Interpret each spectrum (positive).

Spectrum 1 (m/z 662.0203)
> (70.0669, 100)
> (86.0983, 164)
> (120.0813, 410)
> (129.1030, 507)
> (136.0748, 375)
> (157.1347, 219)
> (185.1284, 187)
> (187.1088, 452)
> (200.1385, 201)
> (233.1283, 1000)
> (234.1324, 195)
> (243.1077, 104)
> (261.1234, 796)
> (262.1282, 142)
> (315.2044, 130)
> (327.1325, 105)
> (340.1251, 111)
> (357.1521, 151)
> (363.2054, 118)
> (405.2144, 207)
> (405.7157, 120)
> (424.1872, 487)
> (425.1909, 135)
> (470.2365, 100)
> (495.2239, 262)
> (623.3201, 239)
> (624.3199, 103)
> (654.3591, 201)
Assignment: Small ions: 157.1347 C8H17N2O+, 129.1030 C6H13N2O+, 120.0813 C8H10N+. Commonly read as 120.0813 (phenylalanine immonium), though other structures fit. Retention time: 265 s.

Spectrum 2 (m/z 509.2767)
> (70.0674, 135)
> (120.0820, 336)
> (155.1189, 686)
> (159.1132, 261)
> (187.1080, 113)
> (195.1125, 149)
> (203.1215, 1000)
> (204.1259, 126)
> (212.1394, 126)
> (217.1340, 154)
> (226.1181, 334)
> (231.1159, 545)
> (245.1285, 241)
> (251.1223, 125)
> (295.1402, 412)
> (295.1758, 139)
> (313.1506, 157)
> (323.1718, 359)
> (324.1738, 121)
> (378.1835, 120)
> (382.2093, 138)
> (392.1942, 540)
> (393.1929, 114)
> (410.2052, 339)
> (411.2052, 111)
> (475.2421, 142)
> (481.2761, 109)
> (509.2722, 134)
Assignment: Small ions: 159.1132 C7H15N2O2+, 155.1189 C8H15N2O+. Retention time: 265 s.

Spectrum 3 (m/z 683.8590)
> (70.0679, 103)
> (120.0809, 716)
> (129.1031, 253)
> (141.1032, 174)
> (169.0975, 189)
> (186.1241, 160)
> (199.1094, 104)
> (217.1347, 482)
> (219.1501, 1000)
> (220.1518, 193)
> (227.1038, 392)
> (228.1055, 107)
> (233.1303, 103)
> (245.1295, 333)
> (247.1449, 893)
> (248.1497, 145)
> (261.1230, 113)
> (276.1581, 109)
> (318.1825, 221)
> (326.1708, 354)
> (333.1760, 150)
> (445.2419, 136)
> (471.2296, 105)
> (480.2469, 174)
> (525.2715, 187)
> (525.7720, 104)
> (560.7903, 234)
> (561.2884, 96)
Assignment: Small ions: 141.1032 C7H13N2O+, 129.1031 C6H13N2O+, 120.0809 C8H10N+. Commonly read as 120.0809 (phenylalanine immonium), though other structures fit. Retention time: 270 s.

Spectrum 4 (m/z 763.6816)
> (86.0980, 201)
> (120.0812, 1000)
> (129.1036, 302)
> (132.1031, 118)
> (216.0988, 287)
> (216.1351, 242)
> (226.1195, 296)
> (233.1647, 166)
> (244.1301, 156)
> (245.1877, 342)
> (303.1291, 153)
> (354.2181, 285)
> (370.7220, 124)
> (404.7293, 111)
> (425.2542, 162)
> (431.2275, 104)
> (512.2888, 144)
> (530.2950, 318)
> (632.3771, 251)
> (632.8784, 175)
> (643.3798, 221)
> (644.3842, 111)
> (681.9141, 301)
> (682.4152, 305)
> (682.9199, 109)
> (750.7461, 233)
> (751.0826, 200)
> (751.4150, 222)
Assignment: Small ions: 120.0812 C8H10N+. Commonly read as 120.0812 (phenylalanine immonium), though other structures fit. Retention time: 271 s.

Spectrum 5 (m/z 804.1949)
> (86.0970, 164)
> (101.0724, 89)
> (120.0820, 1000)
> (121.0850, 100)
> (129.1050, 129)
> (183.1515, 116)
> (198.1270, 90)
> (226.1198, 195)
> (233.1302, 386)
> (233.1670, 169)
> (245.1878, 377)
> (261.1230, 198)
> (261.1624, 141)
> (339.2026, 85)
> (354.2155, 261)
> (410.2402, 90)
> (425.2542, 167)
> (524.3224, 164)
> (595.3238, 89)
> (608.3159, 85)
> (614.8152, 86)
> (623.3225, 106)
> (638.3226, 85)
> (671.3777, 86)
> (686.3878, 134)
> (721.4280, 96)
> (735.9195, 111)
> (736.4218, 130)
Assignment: Small ions: 86.0970 C5H12N+. Commonly read as 86.0970 (leucine or isoleucine immonium), though other structures fit. Retention time: 272 s.

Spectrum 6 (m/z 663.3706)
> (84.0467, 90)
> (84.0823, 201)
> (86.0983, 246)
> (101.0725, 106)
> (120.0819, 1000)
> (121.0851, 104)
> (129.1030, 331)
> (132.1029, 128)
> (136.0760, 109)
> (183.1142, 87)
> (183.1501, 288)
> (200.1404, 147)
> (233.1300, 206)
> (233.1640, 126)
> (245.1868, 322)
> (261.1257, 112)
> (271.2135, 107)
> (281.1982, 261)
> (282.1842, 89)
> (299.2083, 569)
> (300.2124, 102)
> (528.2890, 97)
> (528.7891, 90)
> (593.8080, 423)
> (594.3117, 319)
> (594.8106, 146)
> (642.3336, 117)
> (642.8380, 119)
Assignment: Small ions: 136.0760 C8H10NO+, 132.1029 C6H14NO2+, 129.1030 C6H13N2O+. Retention time: 274 s.

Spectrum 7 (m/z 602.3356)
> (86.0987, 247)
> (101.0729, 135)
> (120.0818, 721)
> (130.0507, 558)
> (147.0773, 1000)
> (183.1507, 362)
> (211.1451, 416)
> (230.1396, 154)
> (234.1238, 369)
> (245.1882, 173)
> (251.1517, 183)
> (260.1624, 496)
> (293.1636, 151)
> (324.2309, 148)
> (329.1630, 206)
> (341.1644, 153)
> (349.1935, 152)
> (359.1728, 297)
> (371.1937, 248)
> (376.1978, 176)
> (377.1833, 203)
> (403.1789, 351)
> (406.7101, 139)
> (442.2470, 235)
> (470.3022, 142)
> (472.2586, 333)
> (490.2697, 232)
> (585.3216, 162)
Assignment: Small ions: 130.0507 C5H8NO3+, 120.0818 C8H10N+. Commonly read as 120.0818 (phenylalanine immonium), though other structures fit. Retention time: 282 s.

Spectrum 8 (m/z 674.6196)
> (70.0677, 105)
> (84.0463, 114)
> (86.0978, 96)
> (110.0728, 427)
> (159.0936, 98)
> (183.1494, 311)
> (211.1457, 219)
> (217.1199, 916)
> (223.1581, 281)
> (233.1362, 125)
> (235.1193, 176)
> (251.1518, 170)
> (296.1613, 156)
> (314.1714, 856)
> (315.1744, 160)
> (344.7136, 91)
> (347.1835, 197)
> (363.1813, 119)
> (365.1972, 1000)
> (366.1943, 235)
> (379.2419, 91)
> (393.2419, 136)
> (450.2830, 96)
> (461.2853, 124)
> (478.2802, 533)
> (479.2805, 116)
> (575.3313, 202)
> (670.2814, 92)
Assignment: Not annotated. Retention time: 283 s.

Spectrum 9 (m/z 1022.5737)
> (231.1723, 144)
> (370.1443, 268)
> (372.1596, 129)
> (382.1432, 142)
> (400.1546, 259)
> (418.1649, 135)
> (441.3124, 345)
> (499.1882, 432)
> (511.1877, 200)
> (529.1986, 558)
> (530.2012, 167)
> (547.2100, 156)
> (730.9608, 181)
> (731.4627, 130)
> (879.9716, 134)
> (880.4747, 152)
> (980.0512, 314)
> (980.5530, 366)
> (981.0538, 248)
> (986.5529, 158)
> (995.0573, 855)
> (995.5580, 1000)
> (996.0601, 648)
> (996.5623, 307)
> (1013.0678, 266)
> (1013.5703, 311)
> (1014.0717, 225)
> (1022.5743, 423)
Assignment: Mass differences fit 2 H2O to 986.5529. Retention time: 289 s.

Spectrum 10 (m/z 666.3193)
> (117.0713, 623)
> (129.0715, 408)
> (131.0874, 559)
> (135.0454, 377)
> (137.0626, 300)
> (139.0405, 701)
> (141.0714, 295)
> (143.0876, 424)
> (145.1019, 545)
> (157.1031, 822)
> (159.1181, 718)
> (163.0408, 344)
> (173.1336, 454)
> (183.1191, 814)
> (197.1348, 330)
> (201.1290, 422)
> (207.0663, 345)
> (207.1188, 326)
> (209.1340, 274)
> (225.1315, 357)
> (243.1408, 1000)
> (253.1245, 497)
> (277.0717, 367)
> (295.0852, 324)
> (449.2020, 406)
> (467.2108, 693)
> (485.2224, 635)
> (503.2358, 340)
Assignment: Small ions: 173.1336 C13H17+, 145.1019 C11H13+. Retention time: 290 s.

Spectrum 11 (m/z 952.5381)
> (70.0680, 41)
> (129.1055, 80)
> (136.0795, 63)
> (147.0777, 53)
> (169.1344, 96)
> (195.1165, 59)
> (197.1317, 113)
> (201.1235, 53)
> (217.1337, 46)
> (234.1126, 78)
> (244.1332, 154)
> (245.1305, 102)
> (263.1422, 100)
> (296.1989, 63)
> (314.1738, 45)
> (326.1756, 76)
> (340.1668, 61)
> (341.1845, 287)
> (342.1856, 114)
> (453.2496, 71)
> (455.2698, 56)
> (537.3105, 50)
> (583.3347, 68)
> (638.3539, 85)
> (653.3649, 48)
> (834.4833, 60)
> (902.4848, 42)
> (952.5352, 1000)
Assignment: Small ions: 169.1344 C9H17N2O+. Retention time: 293 s.

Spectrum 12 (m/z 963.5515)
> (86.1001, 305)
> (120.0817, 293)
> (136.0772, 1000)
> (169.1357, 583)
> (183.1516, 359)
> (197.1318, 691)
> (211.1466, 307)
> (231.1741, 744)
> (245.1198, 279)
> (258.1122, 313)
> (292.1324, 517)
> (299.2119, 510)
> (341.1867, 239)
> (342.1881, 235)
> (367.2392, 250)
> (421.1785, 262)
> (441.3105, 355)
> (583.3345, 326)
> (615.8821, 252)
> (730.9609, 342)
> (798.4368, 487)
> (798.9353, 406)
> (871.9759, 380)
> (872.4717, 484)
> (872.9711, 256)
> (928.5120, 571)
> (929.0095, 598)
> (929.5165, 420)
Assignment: Mass differences fit H2O + NH3 to 928.5120. Small ions: 120.0817 C8H10N+. Commonly read as 120.0817 (phenylalanine immonium), though other structures fit. Retention time: 309 s.

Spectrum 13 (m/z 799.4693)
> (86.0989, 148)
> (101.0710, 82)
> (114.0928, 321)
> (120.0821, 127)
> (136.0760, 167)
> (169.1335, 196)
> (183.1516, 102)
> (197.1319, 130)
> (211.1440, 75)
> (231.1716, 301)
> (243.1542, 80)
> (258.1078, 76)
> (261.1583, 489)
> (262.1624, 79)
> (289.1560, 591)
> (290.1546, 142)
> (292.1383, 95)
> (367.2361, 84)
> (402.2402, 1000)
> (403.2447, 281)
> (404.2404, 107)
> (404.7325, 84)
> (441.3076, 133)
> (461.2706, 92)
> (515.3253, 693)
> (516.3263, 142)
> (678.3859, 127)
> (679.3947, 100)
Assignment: Small ions: 136.0760 C8H10NO+, 101.0710 C4H9N2O+. Commonly read as 136.0760 (tyrosine immonium), though other structures fit. Retention time: 323 s.

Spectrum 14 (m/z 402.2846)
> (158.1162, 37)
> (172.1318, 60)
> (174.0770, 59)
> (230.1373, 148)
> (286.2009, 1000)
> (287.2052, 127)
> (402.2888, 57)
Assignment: [M+H]+ of C21H39NO6; best candidate, uncertain: butyl 3-[bis(3-butoxy-3-oxopropyl)amino]propanoate, CCCCOC(=O)CCN(CCC(=O)OCCCC)CCC(=O)OCCCC. Estimated probability 0.54. Retention time: 374 s.
Ranked candidates for C21H39NO6 [M+H]+: butyl 3-[bis(3-butoxy-3-oxopropyl)amino]propanoate, CCCCOC(=O)CCN(CCC(=O)OCCCC)CCC(=O)OCCCC 0.54 | CC(C)COC(=O)CCN(CCC(=O)OCC(C)C)CCC(=O)OCC(C)C 0.09 | something else 0.37
Peak assignments: 174.0770 = C7H12NO4+ | 286.2009 = C15H28NO4+ | 402.2888 = precursor

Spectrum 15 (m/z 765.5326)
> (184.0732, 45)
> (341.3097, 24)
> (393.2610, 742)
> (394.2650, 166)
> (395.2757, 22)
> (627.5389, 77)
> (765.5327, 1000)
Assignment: Tentatively CCCCCCCCCCCCCCOCCOCCOCCOCCOCCOCCOCCOCCOCCOCCOCCOCCO or a related isomer (C38H78O13, [M+Na]+). This ion alone may not settle the call. Estimated probability 0.54. Retention time: 507 s.

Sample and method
Source given for the study: food metagenome
Acquired on: maXis
Run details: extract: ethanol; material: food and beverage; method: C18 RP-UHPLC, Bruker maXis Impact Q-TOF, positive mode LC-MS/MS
Data set: Global Foodomics dataset 3500
